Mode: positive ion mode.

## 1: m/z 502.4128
81.0704:36[C6H9+] 83.0503:6 83.0861:20[C6H11+] 85.0660:13 85.1017:21[C6H13+] 89.0602:30 93.0703:17[C7H9+] 95.0504:13 95.0859:39[C7H11+] 97.0660:12 97.1023:12 107.0870:12 109.1014:86[C8H13+] 111.0809:20[C7H11O+] 112.0872:17 119.0867:12 123.0813:8 125.0975:15 133.0874:15 137.0976:11 143.1083:10 147.1187:14 151.1129:8 155.1082:9 167.1084:11 173.1172:32[C9H17O3+] 175.1138:9 193.1222:28[C12H17O2+] 211.1341:8 229.1431:94[C12H21O4+] 230.1464:18 313.2733:100[C19H37O3+] 314.2765:20 447.3552:10 467.3730:68[C28H51O5+ (H2O + NH3 lost)] 468.3759:28
Best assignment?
Ion formula probably C28H56NO6+. It comes off at 362 s.

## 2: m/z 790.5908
81.0703:12[C6H9+] 83.0868:9 85.0766:20 85.1017:22[C6H13+] 87.0445:22[C4H7O2+] 87.0930:8 89.0602:100[C4H9O2+] 93.0711:8 95.0502:7 95.0869:12 97.0660:7 97.1025:10 99.0819:7 100.1124:11 101.0723:7 107.0868:9 109.0664:7 109.1025:9 111.0931:6 115.0766:6 115.1132:10 117.0911:37[C6H13O2+] 121.1024:7 125.0975:8 126.1040:9 128.0821:11 128.1199:15 133.0860:62 145.1715:6 173.1560:21 175.1331:11[C9H19O3+] 177.1120:21[C8H17O4+] 189.1144:7 227.1276:11[C12H19O4+] 233.1777:9 447.3548:6
Annotation?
Ion C39H84NO14+, likely [M+NH4]+ of C39H80O14; structure open. A better scan would help confirm this. It comes off at 363 s.
Ranked candidates for C39H80O14 [M+NH4]+: CCCCCCCCCCCCCOCCOCCOCCOCCOCCOCCOCCOCCOCCOCCOCCOCCOCCO 32%; CC(C)CCCCCCCCCCOCCOCCOCCOCCOCCOCCOCCOCCOCCOCCOCCOCCOCCO 4%; other 64%

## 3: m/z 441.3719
81.0704:3[C6H9+] 83.0868:1 89.0611:1 93.0704:2[C7H9+] 95.0870:6 105.0714:2 107.0859:3[C8H11+] 109.1027:4 111.0819:1 119.0856:2[C9H11+] 121.1013:4 123.0820:1 123.1169:3[C9H15+] 133.1031:2 135.0822:2 135.1168:4[C10H15+] 137.1327:2[C10H17+] 147.1189:2 149.0963:3 149.1325:3[C11H17+] 159.1191:2 161.1326:2[C12H17+] 163.1501:1 173.1348:2 175.1482:2[C13H19+] 177.1637:3[C13H21+] 187.1505:1 189.1637:3[C14H21+] 191.1820:2 215.1827:2 233.1897:4[C16H25O+] 235.1692:3[C15H23O2+] 287.2364:4[C20H31O+] 423.3619:2[C30H47O+ (H2O lost)] 424.3707:1[C30H48O+•] 441.3723:100[C30H49O2+ (precursor)]
Best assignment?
Composition C30H49O2+; not identified further. Class: Prenol lipids. It comes off at 367 s.

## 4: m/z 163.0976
80.0373:3 81.0452:29[C4H5N2+ (C4H6N2 lost)] 82.0531:23 83.0609:11[C4H7N2+ (C4H4N2 lost)] 95.0498:3 95.0607:12[C5H7N2+ (C3H4N2 lost)] 97.0764:10[C5H9N2+ (C3H2N2 lost)] 98.0717:4 105.0338:100 106.0370:9 107.0606:5[C6H7N2+ (C2H4N2 lost)] 108.0559:2 109.0763:3 110.0717:3 111.0796:2 111.0919:2 113.9639:9 120.0556:4[C6H6N3+ (C2H5N lost)] 121.0638:7 121.0762:7[C7H9N2+ (CH2N2 lost)] 122.0714:84[C6H8N3+ (C2H3N lost)] 123.0667:7 123.0792:28 123.0919:5 124.0870:10[C6H10N3+ (C2HN lost)] 125.0949:2 131.9744:4 136.0868:27[C7H10N3+ (HCN lost)] 138.1023:2 140.0818:10 146.0712:6[C8H8N3+ (NH3 lost)] 148.0865:6 163.0976:82[C8H11N4+ (precursor)]
Annotation?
Composition C8H11N4+; not identified further. It comes off at 363 s.

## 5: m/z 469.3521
81.0704:72[C6H9+] 83.0861:100[C6H11+] 85.1016:32[C6H13+] 89.0602:40 93.0703:37[C7H9+] 95.0494:23[C6H7O+] 95.0860:94[C7H11+] 97.0652:39[C6H9O+] 97.1016:30[C7H13+] 107.0858:37[C8H11+] 109.0650:32[C7H9O+] 109.1014:62[C8H13+] 111.0807:51[C7H11O+] 119.0857:20[C9H11+] 121.1013:31 123.1171:31[C9H15+] 125.0959:20 133.0861:23 133.1027:23 135.0804:20 135.1170:23[C10H15+] 137.0960:25[C9H13O+] 147.1169:22[C11H15+] 149.0980:25 153.0909:19 155.1069:21[C9H15O2+] 157.0879:19 167.1067:19[C10H15O2+] 175.0965:46[C8H15O4+] 177.0908:20[C11H13O2+] 180.9894:23 195.1015:35[C11H15O3+] 213.1116:24[C11H17O4+] 327.2890:24[C20H39O3+] 447.3464:20 469.3539:73[C27H49O6+ (precursor)]
What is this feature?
Ion formula probably C27H49O6+. A better scan would help confirm this. It comes off at 350 s.

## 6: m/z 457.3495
81.0704:4[C6H9+] 83.0860:2[C6H11+] 85.1016:4[C6H13+] 89.0602:5 93.0703:3[C7H9+] 95.0859:5[C7H11+] 97.0652:2[C6H9O+] 97.1016:2[C7H13+] 105.0701:2[C8H9+] 107.0857:3[C8H11+] 109.1014:4[C8H13+] 119.0857:2[C9H11+] 121.0649:7[C8H9O+] 121.1011:3 123.1168:2[C9H15+] 125.0961:2 127.0390:5[C6H7O3+] 133.0859:3 133.1011:2 135.1167:2[C10H15+] 137.1323:2[C10H17+] 147.1170:2[C11H15+] 149.1324:2[C11H17+] 153.0180:2 159.1167:1[C12H15+] 161.1322:1[C12H17+] 165.0909:5[C10H13O2+] 171.0288:2 199.0235:14 217.0339:4 271.1535:9 272.1569:4 291.1257:2 439.3585:2 447.3471:1 457.3498:100[C24H50NaO6+ (precursor)]
Which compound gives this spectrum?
Composition C24H50NaO6+; not identified further. Class: Organooxygen compounds. Another ion of the same compound would help confirm this. It comes off at 344 s.

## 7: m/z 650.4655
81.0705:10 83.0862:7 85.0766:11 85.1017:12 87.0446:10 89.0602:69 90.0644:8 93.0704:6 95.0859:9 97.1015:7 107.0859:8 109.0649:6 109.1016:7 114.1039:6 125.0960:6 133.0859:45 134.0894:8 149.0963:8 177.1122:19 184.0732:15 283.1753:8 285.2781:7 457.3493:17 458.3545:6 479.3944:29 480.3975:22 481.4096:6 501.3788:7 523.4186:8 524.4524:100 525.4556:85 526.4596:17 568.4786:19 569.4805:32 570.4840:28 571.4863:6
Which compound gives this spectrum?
Low-mass fragments fit 109.1016 C8H13+, 109.0649 C7H9O+, 107.0859 C8H11+, 97.1015 C7H13+, 95.0859 C7H11+, 93.0704 C7H9+, 89.0602 C4H9O2+, 87.0446 C4H7O2+, 85.1017 C6H13+, 85.0766 C4H9N2+, 83.0862 C6H11+, 81.0705 C6H9+. It comes off at 363 s.

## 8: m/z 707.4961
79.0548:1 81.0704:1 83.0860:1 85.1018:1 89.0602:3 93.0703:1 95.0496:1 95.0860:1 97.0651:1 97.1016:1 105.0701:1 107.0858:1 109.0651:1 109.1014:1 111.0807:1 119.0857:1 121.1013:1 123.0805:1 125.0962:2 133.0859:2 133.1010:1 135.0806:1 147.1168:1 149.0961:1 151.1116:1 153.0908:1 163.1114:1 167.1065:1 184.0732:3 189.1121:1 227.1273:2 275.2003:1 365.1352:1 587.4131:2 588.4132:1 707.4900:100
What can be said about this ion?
Low-mass fragments fit 151.1116 C10H15O+, 147.1168 C11H15+, 119.0857 C9H11+, 111.0807 C7H11O+, 109.1014 C8H13+, 109.0651 C7H9O+, 107.0858 C8H11+, 105.0701 C8H9+, 97.1016 C7H13+, 97.0651 C6H9O+, 95.0860 C7H11+, 95.0496 C6H7O+, 93.0703 C7H9+, 89.0602 C4H9O2+, 85.1018 C6H13+, 83.0860 C6H11+, 81.0704 C6H9+, 79.0548 C6H7+. Ranked ion formulas (unconfirmed): C36H72N2O9P+, score 0.18. It comes off at 328 s.

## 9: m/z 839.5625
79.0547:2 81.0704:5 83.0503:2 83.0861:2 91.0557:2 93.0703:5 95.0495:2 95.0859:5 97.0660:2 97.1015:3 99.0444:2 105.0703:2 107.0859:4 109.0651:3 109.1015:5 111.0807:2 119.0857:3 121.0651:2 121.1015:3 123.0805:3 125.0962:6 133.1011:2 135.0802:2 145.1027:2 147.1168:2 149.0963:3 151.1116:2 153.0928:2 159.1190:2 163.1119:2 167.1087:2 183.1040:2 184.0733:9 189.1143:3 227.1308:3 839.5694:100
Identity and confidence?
Low-mass fragments fit 163.1119 C11H15O+, 151.1116 C10H15O+, 147.1168 C11H15+, 121.0651 C8H9O+, 119.0857 C9H11+, 111.0807 C7H11O+, 109.1015 C8H13+, 109.0651 C7H9O+, 107.0859 C8H11+, 105.0703 C8H9+, 99.0444 C5H7O2+, 97.1015 C7H13+, 95.0859 C7H11+, 95.0495 C6H7O+, 93.0703 C7H9+, 83.0861 C6H11+, 81.0704 C6H9+, 79.0547 C6H7+. It comes off at 336 s.

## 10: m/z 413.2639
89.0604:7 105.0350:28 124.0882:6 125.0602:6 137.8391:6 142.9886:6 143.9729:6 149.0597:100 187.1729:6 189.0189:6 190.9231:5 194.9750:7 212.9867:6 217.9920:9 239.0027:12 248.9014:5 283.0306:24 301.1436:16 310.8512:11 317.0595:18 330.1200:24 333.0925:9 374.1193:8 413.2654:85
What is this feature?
Ion formula probably C24H38NaO4+. A better scan would help confirm this. It comes off at 475 s.

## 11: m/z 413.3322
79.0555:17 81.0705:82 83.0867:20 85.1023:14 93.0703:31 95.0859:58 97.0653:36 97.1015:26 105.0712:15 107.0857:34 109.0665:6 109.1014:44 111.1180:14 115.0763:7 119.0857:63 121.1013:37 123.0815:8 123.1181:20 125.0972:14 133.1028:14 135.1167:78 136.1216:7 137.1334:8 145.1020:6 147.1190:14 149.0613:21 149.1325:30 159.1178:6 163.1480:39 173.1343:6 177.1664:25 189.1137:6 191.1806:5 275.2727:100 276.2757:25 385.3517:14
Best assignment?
Low-mass fragments fit 163.1480 C12H19+, 149.1325 C11H17+, 135.1167 C10H15+, 119.0857 C9H11+, 109.1014 C8H13+, 107.0857 C8H11+, 97.1015 C7H13+, 97.0653 C6H9O+, 95.0859 C7H11+, 93.0703 C7H9+, 81.0705 C6H9+. It comes off at 362 s.

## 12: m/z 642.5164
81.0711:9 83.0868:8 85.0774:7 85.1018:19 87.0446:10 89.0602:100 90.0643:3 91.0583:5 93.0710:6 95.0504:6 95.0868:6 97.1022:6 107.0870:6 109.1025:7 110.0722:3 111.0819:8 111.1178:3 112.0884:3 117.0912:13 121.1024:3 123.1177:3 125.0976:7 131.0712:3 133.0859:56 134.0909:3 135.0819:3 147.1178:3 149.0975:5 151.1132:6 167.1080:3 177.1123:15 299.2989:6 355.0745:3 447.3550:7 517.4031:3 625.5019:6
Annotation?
Low-mass fragments fit 117.0912 C6H13O2+, 89.0602 C4H9O2+, 87.0446 C4H7O2+, 85.1018 C6H13+. It comes off at 382 s.

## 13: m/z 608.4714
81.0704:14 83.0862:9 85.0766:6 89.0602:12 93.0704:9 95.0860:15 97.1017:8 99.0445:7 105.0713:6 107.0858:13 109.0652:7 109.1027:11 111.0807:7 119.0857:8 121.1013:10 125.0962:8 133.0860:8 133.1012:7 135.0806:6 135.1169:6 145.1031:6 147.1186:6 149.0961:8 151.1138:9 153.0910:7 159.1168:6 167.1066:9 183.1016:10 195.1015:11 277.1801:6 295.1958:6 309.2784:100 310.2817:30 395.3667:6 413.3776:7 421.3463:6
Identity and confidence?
Low-mass fragments fit 159.1168 C12H15+, 135.1169 C10H15+, 119.0857 C9H11+, 111.0807 C7H11O+, 109.0652 C7H9O+, 107.0858 C8H11+, 99.0445 C5H7O2+, 97.1017 C7H13+, 95.0860 C7H11+, 93.0704 C7H9+, 89.0602 C4H9O2+, 85.0766 C4H9N2+, 83.0862 C6H11+, 81.0704 C6H9+. Ranked ion formulas (unconfirmed): C32H66NO9+, score 0.23. It comes off at 353 s.

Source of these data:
Source given for the study: drinking fountain
MS platform: Q Exactive
Preparation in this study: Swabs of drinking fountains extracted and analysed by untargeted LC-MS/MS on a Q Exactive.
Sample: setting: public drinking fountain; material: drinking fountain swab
Title: Wide MS Course Human Habitat Group 5
Accession: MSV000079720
